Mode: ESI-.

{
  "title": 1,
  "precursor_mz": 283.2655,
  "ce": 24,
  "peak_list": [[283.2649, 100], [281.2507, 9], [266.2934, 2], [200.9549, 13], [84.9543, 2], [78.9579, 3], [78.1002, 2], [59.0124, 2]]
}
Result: Composition C18H35O2-; not identified further. A better scan would help confirm this. Elutes at 16.2 min.

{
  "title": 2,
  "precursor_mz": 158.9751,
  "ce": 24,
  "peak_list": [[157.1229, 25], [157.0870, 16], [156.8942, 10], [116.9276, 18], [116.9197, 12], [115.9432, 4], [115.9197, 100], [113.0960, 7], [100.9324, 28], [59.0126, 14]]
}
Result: Reads as inorganic or metal-containing ion. Elutes at 16.2 min.

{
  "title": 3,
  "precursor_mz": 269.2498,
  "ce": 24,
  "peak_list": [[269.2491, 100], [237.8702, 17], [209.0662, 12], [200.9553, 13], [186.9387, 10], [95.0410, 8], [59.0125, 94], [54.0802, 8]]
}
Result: Best ion formula, uncertain: C17H33O2-. The spectrum may be mixed. Elutes at 16.2 min.

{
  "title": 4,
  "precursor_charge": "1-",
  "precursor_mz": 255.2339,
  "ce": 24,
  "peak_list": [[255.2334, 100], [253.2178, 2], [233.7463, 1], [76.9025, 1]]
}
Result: Best ion formula, uncertain: C16H31O2-. Elutes at 16.2 min.

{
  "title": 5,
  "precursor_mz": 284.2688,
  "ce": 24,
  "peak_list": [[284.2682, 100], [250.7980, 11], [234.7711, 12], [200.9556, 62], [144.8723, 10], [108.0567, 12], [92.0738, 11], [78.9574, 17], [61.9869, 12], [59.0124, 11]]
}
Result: Composition C18H35O2-; not identified further. The selected precursor is its M+1 isotope peak. Elutes at 16.2 min.

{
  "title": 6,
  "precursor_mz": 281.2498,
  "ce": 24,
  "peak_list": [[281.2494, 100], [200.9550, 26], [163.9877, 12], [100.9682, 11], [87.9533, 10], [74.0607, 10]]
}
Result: Best ion formula, uncertain: C18H33O2-. Elutes at 16.2 min.

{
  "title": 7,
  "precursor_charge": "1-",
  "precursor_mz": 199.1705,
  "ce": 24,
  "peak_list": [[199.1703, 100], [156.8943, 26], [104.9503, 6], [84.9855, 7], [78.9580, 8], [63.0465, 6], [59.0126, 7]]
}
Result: Best ion formula, uncertain: C12H23O2-. A better scan would help confirm this. The spectrum may be mixed. Elutes at 16.2 min.

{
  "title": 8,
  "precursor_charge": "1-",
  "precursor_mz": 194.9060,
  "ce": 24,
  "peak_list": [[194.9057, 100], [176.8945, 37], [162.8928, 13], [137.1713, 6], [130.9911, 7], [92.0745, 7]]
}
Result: Reads as inorganic or metal-containing ion. A better scan would help confirm this. Elutes at 16.3 min.

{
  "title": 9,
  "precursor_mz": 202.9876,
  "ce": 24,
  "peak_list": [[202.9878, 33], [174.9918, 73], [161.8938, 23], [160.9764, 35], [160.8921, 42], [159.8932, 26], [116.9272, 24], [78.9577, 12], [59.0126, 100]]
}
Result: Neutral losses: CO to 174.9918, C2H2O to 160.9764. Elutes at 16.3 min.

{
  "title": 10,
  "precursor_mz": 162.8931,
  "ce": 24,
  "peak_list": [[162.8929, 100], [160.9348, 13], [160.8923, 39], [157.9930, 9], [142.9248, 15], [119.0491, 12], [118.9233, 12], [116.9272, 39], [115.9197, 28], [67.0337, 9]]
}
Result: Reads as inorganic or metal-containing ion. Elutes at 16.3 min.

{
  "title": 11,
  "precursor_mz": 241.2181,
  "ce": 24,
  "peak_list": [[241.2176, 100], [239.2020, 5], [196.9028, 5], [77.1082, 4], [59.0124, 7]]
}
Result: Composition C15H29O2-; not identified further. A better scan would help confirm this. Elutes at 16.3 min.

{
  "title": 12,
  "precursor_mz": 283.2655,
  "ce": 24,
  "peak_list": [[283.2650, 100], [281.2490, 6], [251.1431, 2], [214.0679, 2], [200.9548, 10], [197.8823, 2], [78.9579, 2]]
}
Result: Likely formula C18H36O2 ([M-H]-, ion C18H35O2-). Elutes at 16.3 min.

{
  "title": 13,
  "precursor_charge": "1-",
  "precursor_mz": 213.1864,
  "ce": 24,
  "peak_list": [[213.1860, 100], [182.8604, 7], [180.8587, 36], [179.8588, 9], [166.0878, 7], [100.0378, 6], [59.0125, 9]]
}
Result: Best ion formula, uncertain: C13H25O2-. A better scan would help confirm this. Elutes at 16.3 min.

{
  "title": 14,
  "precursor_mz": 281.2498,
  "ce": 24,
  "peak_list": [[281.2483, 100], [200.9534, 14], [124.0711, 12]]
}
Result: Best ion formula, uncertain: C18H33O2-. A better scan would help confirm this. Elutes at 16.4 min.

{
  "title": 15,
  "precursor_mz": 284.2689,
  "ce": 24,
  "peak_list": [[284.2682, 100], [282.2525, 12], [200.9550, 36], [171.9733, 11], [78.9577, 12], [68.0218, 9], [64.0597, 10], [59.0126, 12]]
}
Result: Composition C18H35O2-; not identified further. The selected precursor is its M+1 isotope peak. Elutes at 16.4 min.

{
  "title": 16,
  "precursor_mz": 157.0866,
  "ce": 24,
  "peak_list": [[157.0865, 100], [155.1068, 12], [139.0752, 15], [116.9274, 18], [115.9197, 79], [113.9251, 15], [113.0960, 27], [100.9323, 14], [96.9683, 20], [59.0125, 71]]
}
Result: Neutral losses: CO2 to 113.0960. The spectrum may be mixed. Elutes at 16.4 min.

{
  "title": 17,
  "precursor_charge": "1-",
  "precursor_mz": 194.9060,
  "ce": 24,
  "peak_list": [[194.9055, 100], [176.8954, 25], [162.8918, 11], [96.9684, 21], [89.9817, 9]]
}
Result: Reads as inorganic or metal-containing ion. Elutes at 16.4 min.

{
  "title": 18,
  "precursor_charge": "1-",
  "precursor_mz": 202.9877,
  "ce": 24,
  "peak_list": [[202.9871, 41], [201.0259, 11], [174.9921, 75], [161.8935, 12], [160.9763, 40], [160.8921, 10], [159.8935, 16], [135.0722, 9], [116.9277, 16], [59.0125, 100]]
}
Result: Neutral losses: CO to 174.9921, C2H2O to 160.9763. Elutes at 16.5 min.

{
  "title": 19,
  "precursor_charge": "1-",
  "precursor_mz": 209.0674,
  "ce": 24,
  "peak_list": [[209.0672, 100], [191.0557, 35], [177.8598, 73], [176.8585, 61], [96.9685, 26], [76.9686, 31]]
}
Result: Reads as inorganic or metal-containing ion. Elutes at 16.5 min.

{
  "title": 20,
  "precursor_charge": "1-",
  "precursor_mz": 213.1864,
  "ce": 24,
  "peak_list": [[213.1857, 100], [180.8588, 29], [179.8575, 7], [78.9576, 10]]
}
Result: Best ion formula, uncertain: C13H25O2-. A better scan would help confirm this. Elutes at 16.5 min.

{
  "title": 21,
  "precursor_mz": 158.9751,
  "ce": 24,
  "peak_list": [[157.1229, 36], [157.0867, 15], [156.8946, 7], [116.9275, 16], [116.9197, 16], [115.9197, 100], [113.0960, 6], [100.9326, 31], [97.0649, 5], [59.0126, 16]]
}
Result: Reads as inorganic or metal-containing ion. Elutes at 16.5 min.

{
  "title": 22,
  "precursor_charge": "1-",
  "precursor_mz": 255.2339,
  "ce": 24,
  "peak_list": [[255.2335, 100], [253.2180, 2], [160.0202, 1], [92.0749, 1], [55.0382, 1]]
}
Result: Best ion formula, uncertain: C16H31O2-. Elutes at 16.5 min.

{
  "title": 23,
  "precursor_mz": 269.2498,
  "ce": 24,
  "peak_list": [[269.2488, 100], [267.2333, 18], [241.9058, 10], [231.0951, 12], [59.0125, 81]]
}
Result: Composition C17H33O2-; not identified further. The spectrum may be mixed. Elutes at 16.5 min.

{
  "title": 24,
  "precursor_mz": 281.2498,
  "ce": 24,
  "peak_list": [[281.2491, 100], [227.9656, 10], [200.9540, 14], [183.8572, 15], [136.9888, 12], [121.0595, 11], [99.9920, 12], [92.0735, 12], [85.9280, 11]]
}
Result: Best ion formula, uncertain: C18H33O2-. Elutes at 16.6 min.

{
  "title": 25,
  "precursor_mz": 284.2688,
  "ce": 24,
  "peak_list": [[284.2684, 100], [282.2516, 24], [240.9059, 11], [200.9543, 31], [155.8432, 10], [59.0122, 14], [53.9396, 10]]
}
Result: Best ion formula, uncertain: C18H35O2-. The selected precursor is its M+1 isotope peak. Elutes at 16.6 min.

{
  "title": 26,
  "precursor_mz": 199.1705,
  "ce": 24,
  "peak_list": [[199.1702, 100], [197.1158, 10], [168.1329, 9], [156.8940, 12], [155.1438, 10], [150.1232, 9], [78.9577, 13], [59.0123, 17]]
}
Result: Likely formula C12H24O2 ([M-H]-, ion C12H23O2-). Elutes at 16.6 min.

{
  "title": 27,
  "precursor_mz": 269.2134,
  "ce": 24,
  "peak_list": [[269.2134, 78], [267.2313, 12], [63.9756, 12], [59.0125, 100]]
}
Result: Best ion formula, uncertain: C16H29O3-. The spectrum may be mixed. Elutes at 16.6 min.

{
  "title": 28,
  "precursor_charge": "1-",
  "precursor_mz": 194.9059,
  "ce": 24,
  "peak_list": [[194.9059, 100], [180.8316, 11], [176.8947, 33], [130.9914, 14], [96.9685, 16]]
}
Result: Reads as inorganic or metal-containing ion. Elutes at 16.6 min.

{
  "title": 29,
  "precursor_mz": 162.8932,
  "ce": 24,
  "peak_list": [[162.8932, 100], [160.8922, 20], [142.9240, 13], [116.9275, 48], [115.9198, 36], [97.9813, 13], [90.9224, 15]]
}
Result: Reads as inorganic or metal-containing ion. Elutes at 16.7 min.

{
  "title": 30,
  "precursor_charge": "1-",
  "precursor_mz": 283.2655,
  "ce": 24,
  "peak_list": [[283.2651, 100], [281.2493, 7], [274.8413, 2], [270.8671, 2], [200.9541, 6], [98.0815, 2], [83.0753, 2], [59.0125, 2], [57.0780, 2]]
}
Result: Likely formula C18H36O2 ([M-H]-, ion C18H35O2-). Elutes at 16.7 min.

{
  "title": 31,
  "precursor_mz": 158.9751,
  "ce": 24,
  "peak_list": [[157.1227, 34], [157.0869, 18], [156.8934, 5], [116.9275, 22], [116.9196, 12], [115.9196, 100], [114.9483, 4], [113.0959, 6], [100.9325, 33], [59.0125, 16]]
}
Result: Reads as inorganic or metal-containing ion. Elutes at 16.7 min.

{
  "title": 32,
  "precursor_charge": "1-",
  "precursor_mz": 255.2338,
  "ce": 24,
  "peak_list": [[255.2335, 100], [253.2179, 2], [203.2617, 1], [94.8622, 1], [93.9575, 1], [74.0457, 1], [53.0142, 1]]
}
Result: Composition C16H31O2-; not identified further. A better scan would help confirm this. Elutes at 16.7 min.

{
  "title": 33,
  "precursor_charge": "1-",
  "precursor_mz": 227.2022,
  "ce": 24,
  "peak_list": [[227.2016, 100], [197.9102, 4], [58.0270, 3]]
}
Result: Composition C14H27O2-; not identified further. A better scan would help confirm this. Elutes at 16.8 min.

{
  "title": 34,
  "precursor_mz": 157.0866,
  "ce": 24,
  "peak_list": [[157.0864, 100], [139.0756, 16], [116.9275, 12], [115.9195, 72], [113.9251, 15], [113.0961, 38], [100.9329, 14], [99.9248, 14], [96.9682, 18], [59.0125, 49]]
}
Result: Neutral losses: CO2 to 113.0961. The spectrum may be mixed. Elutes at 16.8 min.

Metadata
Source: Homo sapiens
Mass spectrometer: Thermo Q Exactive Orbitrap
Preparation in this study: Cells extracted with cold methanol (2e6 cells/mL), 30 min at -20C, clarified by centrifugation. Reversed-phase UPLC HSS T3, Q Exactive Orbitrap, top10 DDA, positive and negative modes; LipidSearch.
Material: cultured cells
Strain: mobilized peripheral blood CD34+ cells
Sample: group: mPB-CD34+; chromatography: Reversed phase; ACQUITY UPLC HSS T3 (150 x 2.1mm,1.8um)
Dataset: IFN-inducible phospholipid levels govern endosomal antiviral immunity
